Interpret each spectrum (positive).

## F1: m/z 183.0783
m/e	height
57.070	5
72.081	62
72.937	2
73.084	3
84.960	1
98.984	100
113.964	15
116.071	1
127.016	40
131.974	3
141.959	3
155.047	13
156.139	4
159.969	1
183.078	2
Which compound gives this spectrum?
[M+H]+ of C6H15O4P, probably Triethyl phosphate, CCOP(=O)(OCC)OCC. It comes off at 2.8 min.
Chance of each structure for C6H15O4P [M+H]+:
- Triethyl phosphate, CCOP(=O)(OCC)OCC (0.81)
- not listed (0.19)
Peaks:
- 57.070 C4H9+
- 98.984 H4O4P+ loss of C6H12
- 127.016 C2H8O4P+ loss of C4H8
- 155.047 C4H12O4P+ loss of C2H4
- 183.078 C6H16O4P+ (precursor)

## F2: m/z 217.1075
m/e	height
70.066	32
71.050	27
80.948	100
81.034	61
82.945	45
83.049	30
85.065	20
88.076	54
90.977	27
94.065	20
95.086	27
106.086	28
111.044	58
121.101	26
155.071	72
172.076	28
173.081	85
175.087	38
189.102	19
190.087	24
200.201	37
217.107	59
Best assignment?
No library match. Formula: undetermined. Mass differences fit C5H8O4 to 85.065, C6H10O4 to 71.050. Low-mass fragments fit 173.081 C8H13O4+, 155.071 C8H11O3+, 111.044 C6H7O2+, 106.086 C4H12NO2+, 95.086 C7H11+, 94.065 C6H8N+, 88.076 C4H10NO+, 85.065 C5H9O+, 83.049 C5H7O+, 81.034 C5H5O+, 71.050 C4H7O+, 70.066 C4H8N+. Possible markers: 70.066 (proline immonium). It comes off at 2.8 min.

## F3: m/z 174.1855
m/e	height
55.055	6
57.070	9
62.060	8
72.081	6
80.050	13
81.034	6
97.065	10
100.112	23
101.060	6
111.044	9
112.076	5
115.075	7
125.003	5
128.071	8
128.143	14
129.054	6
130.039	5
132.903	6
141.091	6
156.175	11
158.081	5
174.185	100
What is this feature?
Ion C10H24NO+, likely [M+H]+ of C10H23NO; structure open. It comes off at 2.8 min.

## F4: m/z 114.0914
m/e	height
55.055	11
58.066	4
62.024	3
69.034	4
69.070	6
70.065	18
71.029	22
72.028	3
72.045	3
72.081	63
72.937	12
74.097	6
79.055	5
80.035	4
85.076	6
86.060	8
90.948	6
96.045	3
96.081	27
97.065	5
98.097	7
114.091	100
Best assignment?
Ion C6H12NO+, likely [M+H]+ of C6H11NO; structure open. It comes off at 2.8 min.
Chance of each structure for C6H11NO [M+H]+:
- 3-iminohexan-2-one, CCCC(=N)C(C)=O (0.08)
- 2-Acetylpyrrolidine, CC(=O)C1CCCN1 (0.05)
- 5-iminohexan-2-one, CC(=N)CCC(C)=O (0.03)
- not listed (0.84)
Peaks:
- 55.055 C4H7+ loss of C2H5NO
- 58.066 C3H8N+ loss of C3H4O
- 69.034 C4H5O+ loss of C2H7N
- 69.070 C5H9+ loss of CH3NO
- 70.065 C4H8N+ loss of C2H4O
- 72.045 C3H6NO+ loss of C3H6
- 72.081 C4H10N+ loss of C2H2O
- 79.055 C6H7+ loss of H2O + NH3
- 86.060 C4H8NO+ loss of C2H4
- 96.081 C6H10N+ loss of H2O
- 97.065 C6H9O+ loss of NH3
- 114.091 C6H12NO+ (precursor)

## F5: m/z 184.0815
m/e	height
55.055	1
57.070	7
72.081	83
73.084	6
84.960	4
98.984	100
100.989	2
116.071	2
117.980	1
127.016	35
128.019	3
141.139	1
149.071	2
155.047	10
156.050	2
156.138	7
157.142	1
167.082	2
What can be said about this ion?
[M+H]+ of C6H15O4P, probably Triethyl phosphate, CCOP(=O)(OCC)OCC. The selected precursor is its M+1 isotope peak. It comes off at 2.9 min.

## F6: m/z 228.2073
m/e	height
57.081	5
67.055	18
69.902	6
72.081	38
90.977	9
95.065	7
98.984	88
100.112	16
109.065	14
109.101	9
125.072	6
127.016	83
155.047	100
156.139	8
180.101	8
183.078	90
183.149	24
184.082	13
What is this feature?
The ion is C12H26N3O+. A better scan would help confirm this. Some main peaks are unassigned, so the spectrum may be mixed. It comes off at 2.9 min.

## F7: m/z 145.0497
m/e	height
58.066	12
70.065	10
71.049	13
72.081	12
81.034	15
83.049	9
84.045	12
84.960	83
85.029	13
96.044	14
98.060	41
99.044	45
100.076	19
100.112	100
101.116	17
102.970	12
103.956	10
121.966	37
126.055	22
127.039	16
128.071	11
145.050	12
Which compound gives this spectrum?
The ion is C6H9O4+. Some main peaks are unassigned, so the spectrum may be mixed. It comes off at 2.9 min.

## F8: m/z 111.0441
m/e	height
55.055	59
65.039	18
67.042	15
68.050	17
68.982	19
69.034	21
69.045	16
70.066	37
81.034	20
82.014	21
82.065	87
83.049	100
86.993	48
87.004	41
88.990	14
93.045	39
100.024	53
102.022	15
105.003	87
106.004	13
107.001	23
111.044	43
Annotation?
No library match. Formula: undetermined. Mass differences fit CO to 83.049, CH2O to 81.034, C2H2O to 69.034, CH2O2 to 65.039. Low-mass fragments fit 83.049 C5H7O+, 81.034 C5H5O+, 69.045 C3H5N2+, 69.034 C4H5O+, 65.039 C5H5+. It comes off at 2.9 min.

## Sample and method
Organism or sample type: Homo sapiens
Instrument: Q Exactive
Run details: material: human milk
